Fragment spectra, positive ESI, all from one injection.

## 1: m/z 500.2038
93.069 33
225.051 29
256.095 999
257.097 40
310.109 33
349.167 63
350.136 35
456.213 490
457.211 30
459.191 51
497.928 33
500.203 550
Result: Tentative composition C28H31NNaO6+. This ion alone may not settle the call. (p = 0.64). RT = 356 s

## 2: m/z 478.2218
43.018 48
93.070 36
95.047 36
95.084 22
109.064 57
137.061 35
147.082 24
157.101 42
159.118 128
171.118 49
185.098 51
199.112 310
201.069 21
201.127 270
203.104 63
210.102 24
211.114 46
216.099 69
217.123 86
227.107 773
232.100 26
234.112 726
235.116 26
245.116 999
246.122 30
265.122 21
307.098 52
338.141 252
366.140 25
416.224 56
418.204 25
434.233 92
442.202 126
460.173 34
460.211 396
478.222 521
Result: Precursor loses H2O to 460.211, 2 H2O to 442.202. Fragments: 460.211 C28H30NO5+, 245.116 C15H17O3+, 234.112 C13H16NO3+, 227.107 C15H15O2+, 201.127 C14H17O+, 199.112 C14H15O+. Ion C28H32NO6+, likely [M+H]+ of C28H31NO6; structure open. (p = 0.80). RT = 357 s

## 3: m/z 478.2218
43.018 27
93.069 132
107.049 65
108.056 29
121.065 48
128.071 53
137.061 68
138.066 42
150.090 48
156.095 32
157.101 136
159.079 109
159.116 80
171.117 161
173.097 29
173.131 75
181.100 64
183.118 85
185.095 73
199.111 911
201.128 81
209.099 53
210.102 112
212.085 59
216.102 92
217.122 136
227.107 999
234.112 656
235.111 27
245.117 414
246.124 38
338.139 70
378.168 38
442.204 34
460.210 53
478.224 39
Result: Peaks explained: 245.117 C15H17O3+, 234.112 C13H16NO3+, 227.107 C15H15O2+, 199.111 C14H15O+. Ion C28H32NO6+, likely [M+H]+ of C28H31NO6; structure open. (p = 0.78). RT = 357 s

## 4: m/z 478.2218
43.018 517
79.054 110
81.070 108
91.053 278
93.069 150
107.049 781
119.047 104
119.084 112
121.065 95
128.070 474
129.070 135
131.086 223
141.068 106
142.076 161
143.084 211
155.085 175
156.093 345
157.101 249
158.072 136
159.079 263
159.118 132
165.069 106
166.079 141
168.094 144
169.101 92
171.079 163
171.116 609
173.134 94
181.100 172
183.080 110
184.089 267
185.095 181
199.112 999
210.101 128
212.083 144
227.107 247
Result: Tentative composition C28H32NO6+. This scan alone may not settle the call. (p = 0.68). RT = 357 s

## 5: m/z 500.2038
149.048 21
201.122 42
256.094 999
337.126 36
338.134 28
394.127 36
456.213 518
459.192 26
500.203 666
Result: Precursor loses CO2 to 456.213. Tentative composition C28H31NNaO6+. This ion alone may not settle the call. (p = 0.65). RT = 358 s

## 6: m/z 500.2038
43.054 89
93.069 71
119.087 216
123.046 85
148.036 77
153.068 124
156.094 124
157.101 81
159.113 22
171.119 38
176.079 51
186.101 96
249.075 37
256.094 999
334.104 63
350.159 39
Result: Tentative composition C28H31NNaO6+. This ion alone may not settle the call. (p = 0.65). RT = 358 s

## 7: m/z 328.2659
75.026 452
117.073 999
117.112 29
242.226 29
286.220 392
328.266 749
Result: Precursor loses C3H6 to 286.220. Candidate ion formulas, none certain: C19H38NOS+ (score 0.35, explains 79%). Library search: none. RT = 358 s

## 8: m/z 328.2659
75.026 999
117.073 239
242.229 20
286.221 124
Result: Candidate ion formulas, none certain: C19H38NOS+ (score 0.32, explains 57%). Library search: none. RT = 358 s

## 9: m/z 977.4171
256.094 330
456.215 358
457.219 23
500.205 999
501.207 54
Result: Main product ions: 456.215 C29H30NO4+, 256.094 C13H15NNaO3+. Tentative composition C56H62N2NaO12+. (p = 0.64). RT = 359 s

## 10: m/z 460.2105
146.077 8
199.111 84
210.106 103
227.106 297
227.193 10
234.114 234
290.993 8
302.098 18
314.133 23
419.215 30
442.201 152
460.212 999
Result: Precursor loses H2O to 442.201. Tentative composition C28H30NO5+. This ion alone may not settle the call. (p = 0.70). RT = 359 s

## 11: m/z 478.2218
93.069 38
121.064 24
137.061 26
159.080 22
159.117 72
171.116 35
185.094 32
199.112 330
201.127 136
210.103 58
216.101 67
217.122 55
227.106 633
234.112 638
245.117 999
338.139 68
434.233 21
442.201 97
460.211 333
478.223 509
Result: Precursor loses H2O to 460.211. Main product ions: 245.117 C15H17O3+, 234.112 C13H16NO3+. Ion C28H32NO6+, likely [M+H]+ of C28H31NO6; structure open. (p = 0.80). RT = 359 s

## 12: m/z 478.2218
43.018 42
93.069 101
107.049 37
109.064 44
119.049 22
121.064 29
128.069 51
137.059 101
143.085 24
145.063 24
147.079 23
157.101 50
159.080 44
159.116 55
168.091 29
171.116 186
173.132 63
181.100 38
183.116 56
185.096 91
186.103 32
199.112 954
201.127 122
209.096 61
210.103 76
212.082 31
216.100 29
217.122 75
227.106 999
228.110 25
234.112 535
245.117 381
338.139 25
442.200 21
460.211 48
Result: Main product ions: 234.112 C13H16NO3+, 227.106 C15H15O2+, 199.112 C14H15O+. Tentative composition C28H32NO6+. (p = 0.72). RT = 360 s

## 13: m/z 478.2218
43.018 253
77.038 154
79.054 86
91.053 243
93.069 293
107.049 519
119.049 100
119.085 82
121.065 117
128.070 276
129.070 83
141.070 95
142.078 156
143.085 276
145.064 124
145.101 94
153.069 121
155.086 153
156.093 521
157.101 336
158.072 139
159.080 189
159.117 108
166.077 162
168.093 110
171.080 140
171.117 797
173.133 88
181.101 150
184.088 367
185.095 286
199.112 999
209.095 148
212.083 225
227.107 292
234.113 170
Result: Tentative composition C28H32NO6+. This scan alone may not settle the call. (p = 0.70). RT = 360 s

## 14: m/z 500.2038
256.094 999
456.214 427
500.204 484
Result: Precursor loses CO2 to 456.214. Tentative composition C28H31NNaO6+. This ion alone may not settle the call. (p = 0.69). RT = 360 s

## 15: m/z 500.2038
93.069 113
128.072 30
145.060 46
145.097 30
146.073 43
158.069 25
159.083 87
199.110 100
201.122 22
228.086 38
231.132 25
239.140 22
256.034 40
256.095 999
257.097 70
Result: Tentative composition C28H31NNaO6+. This ion alone may not settle the call. RT = 360 s

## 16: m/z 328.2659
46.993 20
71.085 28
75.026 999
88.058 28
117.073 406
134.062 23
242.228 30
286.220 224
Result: Precursor loses C3H6 to 286.220. Candidate ion formulas, none certain: C19H38NOS+ (score 0.28, explains 65%). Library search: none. RT = 360 s

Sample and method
Source: Penicillium atrosanguineum
Acquired on: 6545 Q-TOF LC/MS
Preparation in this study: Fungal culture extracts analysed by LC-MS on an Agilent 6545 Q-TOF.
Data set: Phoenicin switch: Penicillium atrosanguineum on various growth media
